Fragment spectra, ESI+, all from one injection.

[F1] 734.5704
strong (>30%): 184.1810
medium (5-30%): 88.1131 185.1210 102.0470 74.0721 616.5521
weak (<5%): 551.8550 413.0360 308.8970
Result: Ion formula probably C40H81NO8P+. Class: Glycerophospholipids. Elutes at 53.2 min.

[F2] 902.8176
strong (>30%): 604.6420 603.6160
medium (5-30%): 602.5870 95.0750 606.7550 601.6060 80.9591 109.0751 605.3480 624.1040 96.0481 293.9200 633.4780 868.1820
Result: Ion formula probably C57H108NO6+. Elutes at 53.5 min.

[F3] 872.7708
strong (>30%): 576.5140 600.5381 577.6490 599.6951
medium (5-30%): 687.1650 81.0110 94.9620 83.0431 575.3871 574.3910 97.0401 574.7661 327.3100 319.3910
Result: Ion formula probably C55H102NO6+. Elutes at 53.6 min.

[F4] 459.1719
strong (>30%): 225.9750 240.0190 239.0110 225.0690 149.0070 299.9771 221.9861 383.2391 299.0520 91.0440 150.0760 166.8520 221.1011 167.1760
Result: No confident formula. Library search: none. Elutes at 53.7 min.

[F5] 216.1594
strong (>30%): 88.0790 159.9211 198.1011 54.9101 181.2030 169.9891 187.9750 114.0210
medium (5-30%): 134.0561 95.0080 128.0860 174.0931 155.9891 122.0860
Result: Ion C11H22NO3+, likely [M+H]+ of C11H21NO3; structure open. Some main peaks are unassigned, so the spectrum may be mixed. Elutes at 53.2 min.

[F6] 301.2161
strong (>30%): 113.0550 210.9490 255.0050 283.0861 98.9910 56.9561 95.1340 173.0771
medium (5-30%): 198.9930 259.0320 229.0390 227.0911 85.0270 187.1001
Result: No confident formula. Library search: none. Elutes at 53.6 min.

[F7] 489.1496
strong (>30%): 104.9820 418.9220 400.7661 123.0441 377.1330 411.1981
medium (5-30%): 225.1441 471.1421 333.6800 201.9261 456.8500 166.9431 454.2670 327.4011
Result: No confident formula. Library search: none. Elutes at 53.6 min.

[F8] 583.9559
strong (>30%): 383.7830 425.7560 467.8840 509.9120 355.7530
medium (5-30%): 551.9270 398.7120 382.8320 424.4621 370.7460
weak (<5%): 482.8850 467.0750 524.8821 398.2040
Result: Likely inorganic or metal-containing ion. Elutes at 53.3 min.

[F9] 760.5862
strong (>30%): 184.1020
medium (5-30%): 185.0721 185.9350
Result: Composition C42H83NO8P+; not identified further. This scan alone may not settle the call. Elutes at 53.1 min.

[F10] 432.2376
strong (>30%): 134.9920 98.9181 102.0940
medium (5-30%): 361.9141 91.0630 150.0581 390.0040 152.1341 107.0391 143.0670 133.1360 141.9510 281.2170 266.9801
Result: No confident formula. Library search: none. Elutes at 53.7 min.

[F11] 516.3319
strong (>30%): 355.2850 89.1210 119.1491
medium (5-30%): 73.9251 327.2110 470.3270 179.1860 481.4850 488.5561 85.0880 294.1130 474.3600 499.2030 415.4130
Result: Ion formula probably C30H46NO6+. Some main peaks are unassigned, so the spectrum may be mixed. Elutes at 53.1 min.

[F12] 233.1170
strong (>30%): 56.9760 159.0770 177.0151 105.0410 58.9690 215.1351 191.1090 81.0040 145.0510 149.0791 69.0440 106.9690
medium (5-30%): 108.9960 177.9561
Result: No confident formula. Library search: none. Elutes at 53.6 min.

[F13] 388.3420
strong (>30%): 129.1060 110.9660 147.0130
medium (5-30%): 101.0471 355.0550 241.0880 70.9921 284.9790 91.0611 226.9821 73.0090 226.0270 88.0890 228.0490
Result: Ion formula probably C22H46NO4+. This scan alone may not settle the call. Some main peaks are unassigned, so the spectrum may be mixed. Elutes at 53.3 min.

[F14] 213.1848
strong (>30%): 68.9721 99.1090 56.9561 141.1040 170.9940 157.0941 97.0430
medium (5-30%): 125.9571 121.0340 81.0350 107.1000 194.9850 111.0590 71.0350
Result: Ion formula probably C13H25O2+. Some main peaks are unassigned, so the spectrum may be mixed. Elutes at 53.5 min.

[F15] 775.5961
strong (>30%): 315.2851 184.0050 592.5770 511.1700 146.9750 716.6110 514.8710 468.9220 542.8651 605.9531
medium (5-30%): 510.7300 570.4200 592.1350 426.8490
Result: Ion formula probably C42H84N2O8P+. Some main peaks are unassigned, so the spectrum may be mixed. Elutes at 53.3 min.

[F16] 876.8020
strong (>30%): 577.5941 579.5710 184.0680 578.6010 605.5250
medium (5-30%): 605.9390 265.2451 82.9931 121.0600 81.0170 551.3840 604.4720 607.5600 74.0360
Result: Ion formula probably C55H106NO6+. Elutes at 53.6 min.

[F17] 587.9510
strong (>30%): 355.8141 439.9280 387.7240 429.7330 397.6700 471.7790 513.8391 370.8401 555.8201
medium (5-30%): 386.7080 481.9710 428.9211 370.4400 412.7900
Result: Likely inorganic or metal-containing ion. Elutes at 53.7 min.

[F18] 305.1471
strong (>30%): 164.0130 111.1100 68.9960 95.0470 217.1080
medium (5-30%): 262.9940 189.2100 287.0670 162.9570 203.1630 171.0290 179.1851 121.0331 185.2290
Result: Ion formula probably C14H22N2NaO4+. Another ion of the same compound would help confirm this. Some main peaks are unassigned, so the spectrum may be mixed. Elutes at 53.4 min.

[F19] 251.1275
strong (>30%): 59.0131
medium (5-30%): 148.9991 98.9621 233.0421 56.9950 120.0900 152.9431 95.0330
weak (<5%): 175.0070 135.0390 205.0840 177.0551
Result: Ion formula probably C14H19O4+. Elutes at 53.7 min.
Peaks:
- m/z 177.0551 C10H9O3+
- m/z 95.0330 C2H7O4+
- m/z 59.0131 C2H3O2+

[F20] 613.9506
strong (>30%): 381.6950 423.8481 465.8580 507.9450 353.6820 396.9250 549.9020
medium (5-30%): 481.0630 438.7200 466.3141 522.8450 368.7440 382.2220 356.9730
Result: Likely inorganic or metal-containing ion. Elutes at 53.5 min.

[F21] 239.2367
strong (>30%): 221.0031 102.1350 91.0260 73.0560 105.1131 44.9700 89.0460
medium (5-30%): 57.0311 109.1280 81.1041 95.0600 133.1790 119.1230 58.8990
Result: No confident formula. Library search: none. Elutes at 53.2 min.

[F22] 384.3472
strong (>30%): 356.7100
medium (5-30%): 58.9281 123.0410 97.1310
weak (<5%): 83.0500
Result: Ion formula probably C23H46NO3+. Some main peaks are unassigned, so the spectrum may be mixed. Elutes at 53.7 min.

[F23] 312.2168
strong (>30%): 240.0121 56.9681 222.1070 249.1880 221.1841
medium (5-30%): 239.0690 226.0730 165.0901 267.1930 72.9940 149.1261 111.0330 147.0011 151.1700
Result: Ion formula probably C17H30NO4+. Some main peaks are unassigned, so the spectrum may be mixed. Elutes at 53.3 min.

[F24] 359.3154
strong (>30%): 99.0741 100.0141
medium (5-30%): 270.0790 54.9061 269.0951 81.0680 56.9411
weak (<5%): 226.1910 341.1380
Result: Ion formula probably C21H43O4+. This scan alone may not settle the call. Some main peaks are unassigned, so the spectrum may be mixed. Elutes at 53.2 min.

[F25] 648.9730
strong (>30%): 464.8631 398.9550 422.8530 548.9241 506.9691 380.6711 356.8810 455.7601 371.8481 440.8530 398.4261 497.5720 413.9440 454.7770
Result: Likely inorganic or metal-containing ion. Elutes at 53.5 min.

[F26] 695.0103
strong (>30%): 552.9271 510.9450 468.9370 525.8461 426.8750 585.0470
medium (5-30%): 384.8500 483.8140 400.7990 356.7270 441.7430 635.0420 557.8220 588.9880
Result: Likely inorganic or metal-containing ion. Elutes at 53.7 min.

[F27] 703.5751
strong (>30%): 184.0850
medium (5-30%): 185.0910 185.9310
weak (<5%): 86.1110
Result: Ion formula probably C39H80N2O6P+. Elutes at 53.8 min.

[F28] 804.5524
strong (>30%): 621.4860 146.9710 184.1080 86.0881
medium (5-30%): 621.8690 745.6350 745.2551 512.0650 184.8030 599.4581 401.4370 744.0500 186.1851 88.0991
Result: Ion formula probably C44H80NNaO8P+. Elutes at 53.1 min.
Peaks:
- m/z 621.4860 C41H65O4+
- m/z 599.4581 C38H64O3P+
- m/z 186.1851 C11H24NO+
- m/z 146.9710 C3H2NO4P+•

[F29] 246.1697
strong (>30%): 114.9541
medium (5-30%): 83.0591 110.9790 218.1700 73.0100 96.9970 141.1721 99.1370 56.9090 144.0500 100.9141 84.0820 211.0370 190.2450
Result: Ion formula probably C12H24NO4+. Some main peaks are unassigned, so the spectrum may be mixed. Elutes at 53.5 min.

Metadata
Species: Homo sapiens
MS platform: Orbitrap Eclipse
Sample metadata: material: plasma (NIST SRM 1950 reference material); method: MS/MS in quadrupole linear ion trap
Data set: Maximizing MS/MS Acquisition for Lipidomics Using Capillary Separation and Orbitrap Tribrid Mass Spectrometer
